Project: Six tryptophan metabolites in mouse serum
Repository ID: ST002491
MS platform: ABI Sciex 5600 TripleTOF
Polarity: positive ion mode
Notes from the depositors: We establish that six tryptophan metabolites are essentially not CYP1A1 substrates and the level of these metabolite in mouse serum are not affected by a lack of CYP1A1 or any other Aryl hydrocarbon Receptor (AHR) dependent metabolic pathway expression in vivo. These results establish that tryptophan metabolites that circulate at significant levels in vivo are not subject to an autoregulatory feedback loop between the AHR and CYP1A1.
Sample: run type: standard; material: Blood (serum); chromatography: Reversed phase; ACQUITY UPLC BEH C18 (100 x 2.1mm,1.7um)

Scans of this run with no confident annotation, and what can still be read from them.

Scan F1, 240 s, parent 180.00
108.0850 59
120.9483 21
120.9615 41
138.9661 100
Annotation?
Reads as inorganic or metal-containing ion. A better scan would help confirm this. Confidence 0.78.

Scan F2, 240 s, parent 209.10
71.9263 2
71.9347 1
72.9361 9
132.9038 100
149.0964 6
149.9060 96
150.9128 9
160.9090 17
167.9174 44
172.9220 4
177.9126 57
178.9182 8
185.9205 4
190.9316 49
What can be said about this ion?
Reads as inorganic or metal-containing ion. Confidence 0.80.

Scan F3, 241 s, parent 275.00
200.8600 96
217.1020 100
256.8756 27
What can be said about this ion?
Reads as inorganic or metal-containing ion. A better scan would help confirm this. Confidence 0.78.

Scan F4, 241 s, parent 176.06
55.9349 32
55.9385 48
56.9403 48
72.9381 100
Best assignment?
Reads as inorganic or metal-containing ion. A better scan would help confirm this. Confidence 0.78.

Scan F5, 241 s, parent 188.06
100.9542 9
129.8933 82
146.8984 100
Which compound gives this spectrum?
Reads as inorganic or metal-containing ion. A better scan would help confirm this. Confidence 0.78.

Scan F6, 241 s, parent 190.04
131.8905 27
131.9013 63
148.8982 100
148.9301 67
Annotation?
Reads as inorganic or metal-containing ion. A better scan would help confirm this. Confidence 0.78.

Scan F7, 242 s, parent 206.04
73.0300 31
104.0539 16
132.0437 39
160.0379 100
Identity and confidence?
Reads as siloxane background ion. A better scan would help confirm this. Confidence 0.93. The spectrum may be mixed.

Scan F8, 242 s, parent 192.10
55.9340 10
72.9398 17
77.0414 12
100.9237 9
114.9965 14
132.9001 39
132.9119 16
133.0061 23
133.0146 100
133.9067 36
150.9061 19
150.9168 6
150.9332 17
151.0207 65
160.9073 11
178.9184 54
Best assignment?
Reads as inorganic or metal-containing ion. A better scan would help confirm this. Confidence 0.78.

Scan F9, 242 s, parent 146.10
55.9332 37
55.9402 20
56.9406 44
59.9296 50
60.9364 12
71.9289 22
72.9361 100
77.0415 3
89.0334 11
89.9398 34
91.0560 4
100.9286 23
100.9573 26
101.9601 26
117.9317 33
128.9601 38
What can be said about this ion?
Reads as inorganic or metal-containing ion. Confidence 0.80.

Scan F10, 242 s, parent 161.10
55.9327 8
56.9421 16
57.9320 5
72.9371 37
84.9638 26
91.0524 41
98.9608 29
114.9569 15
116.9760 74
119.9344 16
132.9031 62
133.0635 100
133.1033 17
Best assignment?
Reads as inorganic or metal-containing ion. A better scan would help confirm this. Confidence 0.78.

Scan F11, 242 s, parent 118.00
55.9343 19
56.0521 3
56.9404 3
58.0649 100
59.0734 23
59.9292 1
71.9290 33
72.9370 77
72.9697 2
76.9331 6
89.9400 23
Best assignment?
Reads as inorganic or metal-containing ion. Confidence 0.80.

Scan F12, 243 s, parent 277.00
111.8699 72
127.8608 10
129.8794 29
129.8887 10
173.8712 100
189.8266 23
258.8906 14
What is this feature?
Reads as inorganic or metal-containing ion. A better scan would help confirm this. Confidence 0.78.

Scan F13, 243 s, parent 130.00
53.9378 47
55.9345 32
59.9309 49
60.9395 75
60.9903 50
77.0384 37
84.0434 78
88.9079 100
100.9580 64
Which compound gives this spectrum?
Reads as inorganic or metal-containing ion. Confidence 0.80.

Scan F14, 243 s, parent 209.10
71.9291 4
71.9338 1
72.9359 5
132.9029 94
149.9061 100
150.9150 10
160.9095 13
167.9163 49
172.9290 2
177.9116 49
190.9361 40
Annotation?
Reads as inorganic or metal-containing ion. Confidence 0.80.

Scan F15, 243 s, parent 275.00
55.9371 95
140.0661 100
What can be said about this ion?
Reads as inorganic or metal-containing ion. A better scan would help confirm this. Confidence 0.78.

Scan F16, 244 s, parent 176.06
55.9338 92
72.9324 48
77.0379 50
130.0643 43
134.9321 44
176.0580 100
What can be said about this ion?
Reads as inorganic or metal-containing ion. A better scan would help confirm this. Confidence 0.78.

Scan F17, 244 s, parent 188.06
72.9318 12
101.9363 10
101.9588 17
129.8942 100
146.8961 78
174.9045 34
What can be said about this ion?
Reads as inorganic or metal-containing ion. Confidence 0.80.

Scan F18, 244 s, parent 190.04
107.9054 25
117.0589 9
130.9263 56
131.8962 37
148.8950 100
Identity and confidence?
Reads as inorganic or metal-containing ion. A better scan would help confirm this. Confidence 0.78.

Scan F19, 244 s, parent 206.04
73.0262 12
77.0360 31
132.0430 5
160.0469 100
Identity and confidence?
Reads as siloxane background ion. A better scan would help confirm this. Confidence 0.93.
